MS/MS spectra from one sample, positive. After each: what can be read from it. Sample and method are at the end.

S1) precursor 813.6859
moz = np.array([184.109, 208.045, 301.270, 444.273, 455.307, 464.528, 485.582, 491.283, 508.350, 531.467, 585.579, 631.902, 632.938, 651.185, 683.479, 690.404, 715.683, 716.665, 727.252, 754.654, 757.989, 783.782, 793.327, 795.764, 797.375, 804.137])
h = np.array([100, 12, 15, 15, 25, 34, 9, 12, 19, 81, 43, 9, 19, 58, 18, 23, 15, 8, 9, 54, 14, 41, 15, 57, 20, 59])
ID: A weak lead: SM 42:2;O2, C47H93N2O6P, [M+H]+. Eluted at 63.9 min.

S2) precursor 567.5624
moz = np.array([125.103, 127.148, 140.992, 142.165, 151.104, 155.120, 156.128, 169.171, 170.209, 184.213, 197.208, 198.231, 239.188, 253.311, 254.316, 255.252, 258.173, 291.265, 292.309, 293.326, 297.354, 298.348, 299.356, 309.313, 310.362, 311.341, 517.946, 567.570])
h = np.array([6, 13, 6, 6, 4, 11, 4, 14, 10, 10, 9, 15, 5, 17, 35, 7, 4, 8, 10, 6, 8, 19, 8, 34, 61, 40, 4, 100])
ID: Fragments with one fitting formula: 169.171 C10H21N2+, 127.148 C9H19+. Eluted at 64.3 min.

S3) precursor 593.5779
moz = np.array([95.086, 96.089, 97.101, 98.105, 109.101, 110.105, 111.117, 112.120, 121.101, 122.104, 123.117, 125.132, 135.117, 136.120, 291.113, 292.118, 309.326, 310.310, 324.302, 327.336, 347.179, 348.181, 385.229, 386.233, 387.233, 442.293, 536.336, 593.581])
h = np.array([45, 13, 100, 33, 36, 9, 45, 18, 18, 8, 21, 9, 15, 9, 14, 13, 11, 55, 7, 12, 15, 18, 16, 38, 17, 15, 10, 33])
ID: Fragments with one fitting formula: 135.117 C10H15+, 125.132 C9H17+, 123.117 C9H15+, 121.101 C9H13+, 111.117 C8H15+, 109.101 C8H13+, 97.101 C7H13+, 95.086 C7H11+. Eluted at 64.5 min.

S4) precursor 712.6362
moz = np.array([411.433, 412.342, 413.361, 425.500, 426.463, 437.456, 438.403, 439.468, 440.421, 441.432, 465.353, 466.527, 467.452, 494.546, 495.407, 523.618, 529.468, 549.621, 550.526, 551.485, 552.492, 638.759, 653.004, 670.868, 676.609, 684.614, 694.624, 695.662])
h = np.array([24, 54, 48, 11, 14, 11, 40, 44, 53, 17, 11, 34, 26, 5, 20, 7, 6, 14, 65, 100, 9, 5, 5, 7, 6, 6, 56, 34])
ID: Best ion formula, uncertain: C43H84NO6+. What was isolated is the M+2 isotope of that ion. Eluted at 65.3 min.

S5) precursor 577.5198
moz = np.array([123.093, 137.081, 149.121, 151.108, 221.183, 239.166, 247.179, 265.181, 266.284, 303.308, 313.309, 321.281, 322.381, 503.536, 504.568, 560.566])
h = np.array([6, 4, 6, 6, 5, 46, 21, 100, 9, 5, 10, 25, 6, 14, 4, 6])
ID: The ion is C37H69O4+. A better scan would help confirm this. Eluted at 66.6 min.

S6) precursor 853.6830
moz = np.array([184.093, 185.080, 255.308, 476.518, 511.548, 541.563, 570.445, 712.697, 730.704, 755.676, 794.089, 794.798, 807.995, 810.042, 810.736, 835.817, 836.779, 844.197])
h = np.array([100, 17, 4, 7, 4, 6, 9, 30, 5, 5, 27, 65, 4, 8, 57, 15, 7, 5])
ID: Best ion formula, uncertain: C49H94N2O7P+. This ion alone may not settle the call. Eluted at 66.7 min.

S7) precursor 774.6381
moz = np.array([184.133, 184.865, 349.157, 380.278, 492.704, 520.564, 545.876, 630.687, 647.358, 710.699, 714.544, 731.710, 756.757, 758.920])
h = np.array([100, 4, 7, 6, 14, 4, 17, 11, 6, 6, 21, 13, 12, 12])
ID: Best ion formula, uncertain: C44H89NO7P+. A better scan would help confirm this. Eluted at 67.5 min.

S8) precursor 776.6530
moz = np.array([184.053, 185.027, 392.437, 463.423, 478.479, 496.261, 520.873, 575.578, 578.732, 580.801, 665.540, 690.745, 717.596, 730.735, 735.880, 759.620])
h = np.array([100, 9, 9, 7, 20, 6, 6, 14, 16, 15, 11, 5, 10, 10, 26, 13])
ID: Best ion formula, uncertain: C44H91NO7P+. Eluted at 67.7 min.
Peak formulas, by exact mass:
  m/z 575.578 C39H75O2+

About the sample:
Sample origin: Homo sapiens
MS platform: LTQ Orbitrap Velos
Extract: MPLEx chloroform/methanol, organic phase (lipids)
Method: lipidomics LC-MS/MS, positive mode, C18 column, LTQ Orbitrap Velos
Material: cultured lung cells, lipid extract
Treatment: mock infection
Strain: Calu-3
Time: 24 h
Title: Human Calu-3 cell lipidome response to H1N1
